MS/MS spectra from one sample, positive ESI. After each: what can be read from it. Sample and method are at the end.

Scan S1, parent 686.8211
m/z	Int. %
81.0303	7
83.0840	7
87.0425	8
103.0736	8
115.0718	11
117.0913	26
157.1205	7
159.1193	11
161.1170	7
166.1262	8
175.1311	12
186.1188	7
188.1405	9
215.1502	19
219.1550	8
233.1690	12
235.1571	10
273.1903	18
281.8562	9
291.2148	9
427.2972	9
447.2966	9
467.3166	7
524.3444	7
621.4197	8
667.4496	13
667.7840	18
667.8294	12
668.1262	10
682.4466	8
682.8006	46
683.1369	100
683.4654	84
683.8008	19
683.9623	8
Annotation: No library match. No formula scored well. Small ions: 161.1170 C8H17O3+, 117.0913 C6H13O2+. RT = 9.6 min

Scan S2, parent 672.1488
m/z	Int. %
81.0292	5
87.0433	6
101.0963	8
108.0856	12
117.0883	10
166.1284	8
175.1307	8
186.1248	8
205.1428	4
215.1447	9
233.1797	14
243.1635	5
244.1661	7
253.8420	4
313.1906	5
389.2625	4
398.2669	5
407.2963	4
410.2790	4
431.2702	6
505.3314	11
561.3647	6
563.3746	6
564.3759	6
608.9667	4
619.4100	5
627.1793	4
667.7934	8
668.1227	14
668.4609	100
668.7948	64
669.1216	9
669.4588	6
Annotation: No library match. No formula scored well. Small ions: 101.0963 C6H13O+, 87.0433 C4H7O2+. RT = 9.7 min

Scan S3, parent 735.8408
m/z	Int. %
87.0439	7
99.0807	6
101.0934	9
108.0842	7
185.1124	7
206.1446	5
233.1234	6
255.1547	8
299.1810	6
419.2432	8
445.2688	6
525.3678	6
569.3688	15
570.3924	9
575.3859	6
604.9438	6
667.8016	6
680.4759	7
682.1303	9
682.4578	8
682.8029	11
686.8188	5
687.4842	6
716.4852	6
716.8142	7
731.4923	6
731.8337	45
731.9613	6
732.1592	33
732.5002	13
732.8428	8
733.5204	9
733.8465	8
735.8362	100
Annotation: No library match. No formula scored well. Small ions: 99.0807 C6H11O+, 87.0439 C4H7O2+. RT = 9.7 min

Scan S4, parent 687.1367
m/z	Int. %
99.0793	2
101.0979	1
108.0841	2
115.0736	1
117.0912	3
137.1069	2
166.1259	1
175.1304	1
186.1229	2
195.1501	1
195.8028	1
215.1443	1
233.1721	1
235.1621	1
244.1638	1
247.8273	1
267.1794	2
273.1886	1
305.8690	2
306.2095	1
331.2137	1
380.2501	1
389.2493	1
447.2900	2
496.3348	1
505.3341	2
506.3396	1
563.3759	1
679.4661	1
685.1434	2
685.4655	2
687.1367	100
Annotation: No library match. No formula scored well. Small ions: 137.1069 C8H13N2+, 117.0912 C6H13O2+. RT = 9.7 min

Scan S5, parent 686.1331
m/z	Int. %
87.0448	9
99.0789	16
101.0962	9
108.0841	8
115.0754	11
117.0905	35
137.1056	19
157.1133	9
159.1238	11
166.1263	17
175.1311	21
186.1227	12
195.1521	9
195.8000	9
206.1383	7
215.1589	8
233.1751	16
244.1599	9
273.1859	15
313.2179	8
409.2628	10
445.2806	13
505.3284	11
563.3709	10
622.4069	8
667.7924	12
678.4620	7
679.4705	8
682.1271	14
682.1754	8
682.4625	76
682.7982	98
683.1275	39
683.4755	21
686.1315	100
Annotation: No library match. No formula scored well. Small ions: 159.1238 C6H15N4O+, 115.0754 C6H11O2+, 101.0962 C6H13O+. RT = 9.7 min

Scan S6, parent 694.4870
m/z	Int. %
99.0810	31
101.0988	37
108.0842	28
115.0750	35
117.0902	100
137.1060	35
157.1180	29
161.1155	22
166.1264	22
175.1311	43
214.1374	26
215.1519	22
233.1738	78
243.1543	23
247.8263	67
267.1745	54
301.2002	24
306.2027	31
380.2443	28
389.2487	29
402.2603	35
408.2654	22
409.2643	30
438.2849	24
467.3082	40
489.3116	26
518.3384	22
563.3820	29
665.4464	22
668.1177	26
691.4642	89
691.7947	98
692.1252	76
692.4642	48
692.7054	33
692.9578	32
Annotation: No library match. No formula scored well. Small ions: 115.0750 C6H11O2+, 99.0810 C6H11O+. RT = 9.6 min

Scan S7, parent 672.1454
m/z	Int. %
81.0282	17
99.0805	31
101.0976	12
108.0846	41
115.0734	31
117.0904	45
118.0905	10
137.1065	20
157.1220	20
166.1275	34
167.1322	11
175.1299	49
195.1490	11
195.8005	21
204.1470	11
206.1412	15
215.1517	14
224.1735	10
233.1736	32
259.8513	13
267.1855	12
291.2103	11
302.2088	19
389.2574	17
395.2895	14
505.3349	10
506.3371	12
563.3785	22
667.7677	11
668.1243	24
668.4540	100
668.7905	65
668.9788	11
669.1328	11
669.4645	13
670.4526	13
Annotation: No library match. No formula scored well. Small ions: 157.1220 C9H17O2+, 137.1065 C8H13N2+, 99.0805 C6H11O+. RT = 9.7 min

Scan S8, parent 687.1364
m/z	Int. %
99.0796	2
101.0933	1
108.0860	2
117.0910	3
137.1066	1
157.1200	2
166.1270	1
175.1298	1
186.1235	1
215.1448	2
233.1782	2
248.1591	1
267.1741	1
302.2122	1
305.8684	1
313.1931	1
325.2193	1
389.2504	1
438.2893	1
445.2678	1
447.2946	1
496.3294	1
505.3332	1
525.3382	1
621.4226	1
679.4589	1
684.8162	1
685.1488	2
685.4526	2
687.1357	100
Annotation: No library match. No formula scored well. Small ions: 137.1066 C8H13N2+, 117.0910 C6H13O2+. RT = 9.8 min
